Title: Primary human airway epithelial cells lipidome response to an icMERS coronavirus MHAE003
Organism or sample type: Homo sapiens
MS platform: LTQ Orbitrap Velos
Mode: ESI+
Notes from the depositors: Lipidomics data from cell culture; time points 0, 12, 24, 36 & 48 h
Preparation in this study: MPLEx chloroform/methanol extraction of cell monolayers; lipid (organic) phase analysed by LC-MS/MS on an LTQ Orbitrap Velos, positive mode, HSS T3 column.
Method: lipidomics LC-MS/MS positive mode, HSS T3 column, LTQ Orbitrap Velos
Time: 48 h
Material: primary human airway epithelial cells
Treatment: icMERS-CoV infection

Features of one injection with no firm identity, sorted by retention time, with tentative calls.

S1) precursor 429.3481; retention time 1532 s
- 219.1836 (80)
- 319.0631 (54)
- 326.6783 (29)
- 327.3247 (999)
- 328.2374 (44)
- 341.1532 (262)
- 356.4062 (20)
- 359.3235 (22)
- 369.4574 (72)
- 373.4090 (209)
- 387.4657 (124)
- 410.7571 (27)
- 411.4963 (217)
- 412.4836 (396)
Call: Best ion formula, uncertain: C27H45N2O2+. A better scan would help confirm this.

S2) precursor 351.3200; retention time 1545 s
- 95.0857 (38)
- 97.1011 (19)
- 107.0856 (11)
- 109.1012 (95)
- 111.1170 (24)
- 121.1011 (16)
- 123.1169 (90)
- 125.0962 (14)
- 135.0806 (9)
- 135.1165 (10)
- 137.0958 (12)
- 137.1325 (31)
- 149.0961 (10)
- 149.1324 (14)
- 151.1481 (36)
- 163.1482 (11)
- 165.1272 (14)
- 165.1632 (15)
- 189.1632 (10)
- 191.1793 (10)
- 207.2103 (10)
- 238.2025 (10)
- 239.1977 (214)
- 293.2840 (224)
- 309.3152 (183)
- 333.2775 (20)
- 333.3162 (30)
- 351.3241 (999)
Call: Fragments with one fitting formula: 151.1481 C11H19+, 149.1324 C11H17+, 137.1325 C10H17+, 123.1169 C9H15+, 121.1011 C9H13+, 111.1170 C8H15+, 109.1012 C8H13+, 97.1011 C7H13+, 95.0857 C7H11+.

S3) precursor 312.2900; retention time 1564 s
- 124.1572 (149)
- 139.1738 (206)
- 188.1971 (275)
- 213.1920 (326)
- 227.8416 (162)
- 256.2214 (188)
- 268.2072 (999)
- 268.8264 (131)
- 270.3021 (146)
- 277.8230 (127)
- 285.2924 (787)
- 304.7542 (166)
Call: Composition C19H38NO2+; not identified further. A better scan would help confirm this. Some main peaks are unassigned, so the spectrum may be mixed.

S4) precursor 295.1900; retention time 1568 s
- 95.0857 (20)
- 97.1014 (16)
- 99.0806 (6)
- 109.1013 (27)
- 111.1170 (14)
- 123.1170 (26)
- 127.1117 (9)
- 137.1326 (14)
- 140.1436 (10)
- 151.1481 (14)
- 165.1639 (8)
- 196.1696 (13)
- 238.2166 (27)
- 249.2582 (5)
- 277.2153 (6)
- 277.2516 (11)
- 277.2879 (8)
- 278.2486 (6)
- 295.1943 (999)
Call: Fragments with one fitting formula: 165.1639 C12H21+, 151.1481 C11H19+, 140.1436 C9H18N+, 137.1326 C10H17+, 123.1170 C9H15+, 111.1170 C8H15+, 109.1013 C8H13+, 97.1014 C7H13+, 95.0857 C7H11+.

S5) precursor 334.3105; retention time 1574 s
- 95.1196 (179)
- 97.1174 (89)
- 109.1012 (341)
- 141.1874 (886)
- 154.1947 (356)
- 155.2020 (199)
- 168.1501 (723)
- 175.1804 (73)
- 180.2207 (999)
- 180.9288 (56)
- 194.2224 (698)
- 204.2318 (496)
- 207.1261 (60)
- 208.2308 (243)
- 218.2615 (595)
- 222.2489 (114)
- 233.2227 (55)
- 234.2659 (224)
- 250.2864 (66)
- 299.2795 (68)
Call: Composition C22H40NO+; not identified further. A better scan would help confirm this. Some main peaks are unassigned, so the spectrum may be mixed.

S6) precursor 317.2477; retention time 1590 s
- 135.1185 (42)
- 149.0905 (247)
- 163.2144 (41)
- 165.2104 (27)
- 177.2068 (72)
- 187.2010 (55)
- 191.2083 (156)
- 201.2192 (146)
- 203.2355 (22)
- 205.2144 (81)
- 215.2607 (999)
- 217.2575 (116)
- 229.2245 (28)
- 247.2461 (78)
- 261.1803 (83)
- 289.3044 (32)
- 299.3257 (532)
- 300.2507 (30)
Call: Composition C21H33O2+; not identified further. A better scan would help confirm this. Some main peaks are unassigned, so the spectrum may be mixed.

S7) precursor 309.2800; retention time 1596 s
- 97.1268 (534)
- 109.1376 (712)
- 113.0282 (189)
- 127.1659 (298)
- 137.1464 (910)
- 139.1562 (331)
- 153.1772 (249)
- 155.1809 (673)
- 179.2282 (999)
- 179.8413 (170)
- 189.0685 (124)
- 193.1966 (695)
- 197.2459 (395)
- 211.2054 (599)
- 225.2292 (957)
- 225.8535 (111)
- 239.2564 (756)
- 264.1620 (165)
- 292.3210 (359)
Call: Composition C20H37O2+; not identified further. A better scan would help confirm this. Some main peaks are unassigned, so the spectrum may be mixed.

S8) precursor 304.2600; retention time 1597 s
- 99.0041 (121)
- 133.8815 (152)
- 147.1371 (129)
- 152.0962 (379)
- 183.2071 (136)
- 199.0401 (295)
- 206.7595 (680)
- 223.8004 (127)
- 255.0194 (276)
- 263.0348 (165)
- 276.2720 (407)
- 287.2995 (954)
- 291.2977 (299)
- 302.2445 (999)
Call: Composition C18H35NNaO+; not identified further. This ion alone may not settle the call. Some main peaks are unassigned, so the spectrum may be mixed.

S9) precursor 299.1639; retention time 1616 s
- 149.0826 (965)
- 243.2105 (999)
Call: Best ion formula, uncertain: C19H23O3+. A better scan would help confirm this. Some main peaks are unassigned, so the spectrum may be mixed.

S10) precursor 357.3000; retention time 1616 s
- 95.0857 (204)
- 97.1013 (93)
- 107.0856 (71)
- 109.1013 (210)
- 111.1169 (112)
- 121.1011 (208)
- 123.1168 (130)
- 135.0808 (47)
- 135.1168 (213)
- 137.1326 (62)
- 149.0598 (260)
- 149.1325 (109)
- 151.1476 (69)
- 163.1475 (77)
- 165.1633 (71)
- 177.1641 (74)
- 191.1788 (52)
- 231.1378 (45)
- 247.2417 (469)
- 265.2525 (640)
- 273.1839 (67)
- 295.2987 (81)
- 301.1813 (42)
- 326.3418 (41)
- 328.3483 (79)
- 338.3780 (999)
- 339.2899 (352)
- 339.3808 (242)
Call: Composition C21H41O4+; not identified further. Likely class: Glycerolipids.
Assigned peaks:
  95.0857 = C7H11+
  97.1013 = C7H13+
  107.0856 = C8H11+
  109.1013 = C8H13+
  111.1169 = C8H15+
  121.1011 = C9H13+
  123.1168 = C9H15+
  135.0808 = C9H11O+
  135.1168 = C10H15+
  137.1326 = C10H17+
  149.1325 = C11H17+
  151.1476 = C11H19+
  163.1475 = C12H19+
  165.1633 = C12H21+
  177.1641 = C13H21+
  191.1788 = C14H23+
  247.2417 = C18H31+
  265.2525 = C18H33O+ (loss of C3H8O3)
  295.2987 = C20H39O+ (loss of CH2O3)
  339.2899 = C21H39O3+ (loss of H2O)

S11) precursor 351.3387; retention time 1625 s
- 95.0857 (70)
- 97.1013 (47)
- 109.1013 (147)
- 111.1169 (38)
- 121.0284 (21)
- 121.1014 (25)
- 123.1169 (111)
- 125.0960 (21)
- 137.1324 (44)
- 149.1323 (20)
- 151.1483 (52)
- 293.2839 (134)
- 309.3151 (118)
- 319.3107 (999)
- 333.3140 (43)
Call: Best ion formula, uncertain: C22H43N2O+. This ion alone may not settle the call.
Assigned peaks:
  95.0857 = C7H11+
  97.1013 = C7H13+
  109.1013 = C8H13+
  123.1169 = C9H15+
  137.1324 = C10H17+
  151.1483 = C11H19+
  293.2839 = C20H37O+ (loss of C2H6N2)
  309.3151 = C21H41O+ (loss of CH2N2)
  319.3107 = C21H39N2+ (loss of CH4O)

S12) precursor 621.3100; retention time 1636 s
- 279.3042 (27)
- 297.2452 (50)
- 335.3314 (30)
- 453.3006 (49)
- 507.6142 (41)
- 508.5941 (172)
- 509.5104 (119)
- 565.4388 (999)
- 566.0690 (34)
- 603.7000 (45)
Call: Best ion formula, uncertain: C33H51O7P2+. A better scan would help confirm this. Some main peaks are unassigned, so the spectrum may be mixed.

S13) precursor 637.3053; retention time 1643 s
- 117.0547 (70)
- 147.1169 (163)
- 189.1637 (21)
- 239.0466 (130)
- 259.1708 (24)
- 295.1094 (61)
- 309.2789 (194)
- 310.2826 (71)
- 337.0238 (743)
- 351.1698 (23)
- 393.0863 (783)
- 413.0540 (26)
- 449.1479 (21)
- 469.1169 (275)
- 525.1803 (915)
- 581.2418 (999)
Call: Best ion formula, uncertain: C33H51O8P2+.
Assigned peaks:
  117.0547 = C5H9O3+
  147.1169 = C11H15+
  239.0466 = C11H12O4P+
  295.1094 = C15H20O4P+
  309.2789 = C20H37O2+
  393.0863 = C15H23O8P2+
  469.1169 = C21H27O8P2+
  525.1803 = C25H35O8P2+
  581.2418 = C29H43O8P2+ (loss of C4H8)
Ranked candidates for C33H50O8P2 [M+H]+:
  CC(C)(C)c1ccc(OP2(=O)OCC3(CO2)COP(=O)(Oc2ccc(C(C)(C)C)cc2C(C)(C)C)OC3)c(C(C)(C)C)c1: 28%
  none of these: 72%

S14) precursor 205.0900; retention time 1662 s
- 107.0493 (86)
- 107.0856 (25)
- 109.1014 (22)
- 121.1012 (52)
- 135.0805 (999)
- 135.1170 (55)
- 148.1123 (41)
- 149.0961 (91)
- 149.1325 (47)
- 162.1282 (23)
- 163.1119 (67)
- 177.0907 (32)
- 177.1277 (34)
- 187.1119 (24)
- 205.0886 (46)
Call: No annotation.

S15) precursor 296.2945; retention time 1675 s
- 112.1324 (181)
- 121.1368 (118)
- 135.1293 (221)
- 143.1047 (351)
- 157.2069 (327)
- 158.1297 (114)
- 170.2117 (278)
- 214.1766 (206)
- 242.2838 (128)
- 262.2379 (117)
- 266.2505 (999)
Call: Best ion formula, uncertain: C19H38NO+. Some main peaks are unassigned, so the spectrum may be mixed.

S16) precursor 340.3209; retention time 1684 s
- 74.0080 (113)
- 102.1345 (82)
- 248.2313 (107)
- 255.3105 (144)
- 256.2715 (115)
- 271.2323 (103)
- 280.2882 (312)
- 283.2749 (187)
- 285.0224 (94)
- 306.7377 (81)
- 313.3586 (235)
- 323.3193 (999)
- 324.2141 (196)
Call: Best ion formula, uncertain: C21H42NO2+. Some main peaks are unassigned, so the spectrum may be mixed.

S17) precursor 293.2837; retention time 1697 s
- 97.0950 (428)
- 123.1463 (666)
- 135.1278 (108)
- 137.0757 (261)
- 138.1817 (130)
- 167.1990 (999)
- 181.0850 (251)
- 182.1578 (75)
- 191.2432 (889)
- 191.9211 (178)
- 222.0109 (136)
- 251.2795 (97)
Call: Composition C20H37O+; not identified further. A better scan would help confirm this. Some main peaks are unassigned, so the spectrum may be mixed.

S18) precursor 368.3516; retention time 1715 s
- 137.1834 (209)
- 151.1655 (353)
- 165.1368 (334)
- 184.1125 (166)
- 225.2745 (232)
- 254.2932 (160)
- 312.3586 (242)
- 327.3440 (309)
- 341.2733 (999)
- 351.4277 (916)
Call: Best ion formula, uncertain: C23H46NO2+. A better scan would help confirm this. Some main peaks are unassigned, so the spectrum may be mixed.

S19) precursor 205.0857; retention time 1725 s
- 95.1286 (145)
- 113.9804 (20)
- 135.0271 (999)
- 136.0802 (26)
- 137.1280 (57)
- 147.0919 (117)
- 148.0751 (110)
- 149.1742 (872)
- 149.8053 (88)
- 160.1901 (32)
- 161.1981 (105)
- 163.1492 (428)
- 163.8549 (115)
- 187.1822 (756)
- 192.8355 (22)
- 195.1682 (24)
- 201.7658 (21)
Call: Best ion formula, uncertain: C12H13O3+. A better scan would help confirm this. Some main peaks are unassigned, so the spectrum may be mixed.
